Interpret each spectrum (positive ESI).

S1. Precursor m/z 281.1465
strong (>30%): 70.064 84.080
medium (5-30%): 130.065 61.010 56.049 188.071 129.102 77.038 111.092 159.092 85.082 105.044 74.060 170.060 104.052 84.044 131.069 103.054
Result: Low-mass fragments fit 111.092 C6H11N2+, 84.080 C5H10N+, 77.038 C6H5+, 70.064 C4H8N+, 56.049 C3H6N+. Possible markers: 84.080 (lysine or pipecolate immonium), 70.064 (proline immonium). Eluted at 7.5 min.

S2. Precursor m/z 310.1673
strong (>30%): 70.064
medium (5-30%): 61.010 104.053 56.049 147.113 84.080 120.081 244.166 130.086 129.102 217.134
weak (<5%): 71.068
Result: Low-mass fragments fit 129.102 C6H13N2O+, 120.081 C8H10N+, 84.080 C5H10N+, 70.064 C4H8N+, 56.049 C3H6N+. Possible markers: 84.080 (lysine or pipecolate immonium), 70.064 (proline immonium). Eluted at 7.5 min.

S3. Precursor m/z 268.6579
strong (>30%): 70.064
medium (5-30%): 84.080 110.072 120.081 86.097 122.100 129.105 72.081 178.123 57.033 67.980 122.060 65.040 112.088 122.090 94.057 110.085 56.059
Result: Unassigned. Eluted at 7.5 min.

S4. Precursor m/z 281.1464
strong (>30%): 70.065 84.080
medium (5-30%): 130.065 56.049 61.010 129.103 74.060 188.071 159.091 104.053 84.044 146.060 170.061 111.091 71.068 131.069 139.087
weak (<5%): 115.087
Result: Low-mass fragments fit 129.103 C6H13N2O+, 84.080 C5H10N+, 74.060 C3H8NO+, 70.065 C4H8N+, 56.049 C3H6N+. Possible markers: 84.080 (lysine or pipecolate immonium), 70.065 (proline immonium). Eluted at 7.5 min.

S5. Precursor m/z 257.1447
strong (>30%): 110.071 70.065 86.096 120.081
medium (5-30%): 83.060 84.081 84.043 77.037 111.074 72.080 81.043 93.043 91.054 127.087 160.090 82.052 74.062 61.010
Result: Low-mass fragments fit 120.081 C8H10N+, 110.071 C5H8N3+, 86.096 C5H12N+, 84.081 C5H10N+, 70.065 C4H8N+. Possible markers: 120.081 (phenylalanine immonium), 110.071 (histidine immonium), 86.096 (leucine or isoleucine immonium). Eluted at 7.5 min.

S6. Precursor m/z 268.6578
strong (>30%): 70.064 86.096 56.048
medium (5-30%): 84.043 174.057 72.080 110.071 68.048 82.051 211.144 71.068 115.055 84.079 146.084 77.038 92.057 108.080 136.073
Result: Unknown. Eluted at 7.5 min.

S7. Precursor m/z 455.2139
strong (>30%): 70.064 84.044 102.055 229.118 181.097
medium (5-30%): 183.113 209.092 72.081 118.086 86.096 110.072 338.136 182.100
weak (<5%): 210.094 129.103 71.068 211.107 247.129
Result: Ion C20H31N4O8+, likely [M+H]+ of C20H30N4O8; structure open. Confidence 0.86. Eluted at 7.5 min.
Structure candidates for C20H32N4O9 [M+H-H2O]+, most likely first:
  10% CC(C)C(NC(=O)C(CCC(=O)O)NC(=O)C1CCCN1C(=O)C(N)CCC(=O)O)C(=O)O (in silico)
  90% other

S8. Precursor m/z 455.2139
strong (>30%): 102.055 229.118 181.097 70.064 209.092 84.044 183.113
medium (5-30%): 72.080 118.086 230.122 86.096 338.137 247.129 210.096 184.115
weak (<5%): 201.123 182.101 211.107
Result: Ion C20H31N4O8+, likely [M+H]+ of C20H30N4O8; structure open. Confidence 0.87. Eluted at 7.5 min.
Structure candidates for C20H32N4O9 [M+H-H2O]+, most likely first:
  10% CC(C)C(NC(=O)C(CCC(=O)O)NC(=O)C1CCCN1C(=O)C(N)CCC(=O)O)C(=O)O (in silico)
  90% other

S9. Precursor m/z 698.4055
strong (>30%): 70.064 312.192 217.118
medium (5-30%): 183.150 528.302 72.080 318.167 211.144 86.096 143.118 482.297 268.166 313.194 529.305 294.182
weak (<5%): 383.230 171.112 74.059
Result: Ion C32H56N7O10+, likely [M+H]+ of C32H55N7O10; structure open. Confidence 0.82. Eluted at 7.5 min.

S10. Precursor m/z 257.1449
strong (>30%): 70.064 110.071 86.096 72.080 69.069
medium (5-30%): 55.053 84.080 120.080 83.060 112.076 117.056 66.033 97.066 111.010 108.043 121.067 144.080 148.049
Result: Low-mass fragments fit 112.076 C6H10NO+, 110.071 C5H8N3+, 86.096 C5H12N+, 84.080 C5H10N+, 69.069 C5H9+. Possible markers: 110.071 (histidine immonium), 86.096 (leucine or isoleucine immonium), 84.080 (lysine or pipecolate immonium). Eluted at 7.5 min.

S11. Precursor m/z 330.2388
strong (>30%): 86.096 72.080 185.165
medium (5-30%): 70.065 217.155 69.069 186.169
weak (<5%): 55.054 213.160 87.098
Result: Ion C16H32N3O4+, likely [M+H]+ of C16H31N3O4; structure open. Confidence 0.99. Eluted at 7.5 min.
Structure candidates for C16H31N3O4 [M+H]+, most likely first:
  11% Leu-Val-Val, CC(C)CC(N)C(=O)NC(C(=O)NC(C(=O)O)C(C)C)C(C)C
  5% Ile-Val-Val, CCC(C)C(N)C(=O)NC(C(=O)NC(C(=O)O)C(C)C)C(C)C
  5% Val-Ile-Val, CCC(C)C(NC(=O)C(N)C(C)C)C(=O)NC(C(=O)O)C(C)C
  3% Val-Leu-Val, CC(C)CC(NC(=O)C(N)C(C)C)C(=O)NC(C(=O)O)C(C)C
  76% other

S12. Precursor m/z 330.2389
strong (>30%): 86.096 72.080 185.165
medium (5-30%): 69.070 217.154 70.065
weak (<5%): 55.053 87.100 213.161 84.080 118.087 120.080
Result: Ion C16H32N3O4+, likely [M+H]+ of C16H31N3O4; structure open. Confidence 0.98. Eluted at 7.5 min.
Structure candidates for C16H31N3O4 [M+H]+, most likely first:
  11% Leu-Val-Val, CC(C)CC(N)C(=O)NC(C(=O)NC(C(=O)O)C(C)C)C(C)C
  5% Ile-Val-Val, CCC(C)C(N)C(=O)NC(C(=O)NC(C(=O)O)C(C)C)C(C)C
  5% Val-Ile-Val, CCC(C)C(NC(=O)C(N)C(C)C)C(=O)NC(C(=O)O)C(C)C
  3% Val-Leu-Val, CC(C)CC(NC(=O)C(N)C(C)C)C(=O)NC(C(=O)O)C(C)C
  76% other

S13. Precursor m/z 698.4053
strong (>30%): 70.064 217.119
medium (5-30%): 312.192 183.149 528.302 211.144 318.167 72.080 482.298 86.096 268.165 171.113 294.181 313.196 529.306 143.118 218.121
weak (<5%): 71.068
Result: Ion C32H56N7O10+, likely [M+H]+ of C32H55N7O10; structure open. Confidence 0.82. Eluted at 7.5 min.

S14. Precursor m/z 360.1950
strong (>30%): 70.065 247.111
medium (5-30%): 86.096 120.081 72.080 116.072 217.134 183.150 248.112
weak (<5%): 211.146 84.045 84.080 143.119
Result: Ion C16H30N3O4S+, likely [M+H]+ of C16H29N3O4S; structure open. Confidence 0.88. Eluted at 7.5 min.

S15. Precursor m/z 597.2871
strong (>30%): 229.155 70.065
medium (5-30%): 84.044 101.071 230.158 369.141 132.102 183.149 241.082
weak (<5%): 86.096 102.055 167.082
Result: Ion C26H41N6O10+, likely [M+H]+ of C26H40N6O10; structure open. Confidence 0.82. Eluted at 7.5 min.

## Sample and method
Organism or sample type: Pseudomonas aeruginosa
MS platform: timsTOF Pro
Medium: LB medium
Time: grown to OD600 about 2
Material: bacterial cell pellet
Method: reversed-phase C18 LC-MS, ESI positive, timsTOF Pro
Strain: isolate F2166
Extract: methanol
Project: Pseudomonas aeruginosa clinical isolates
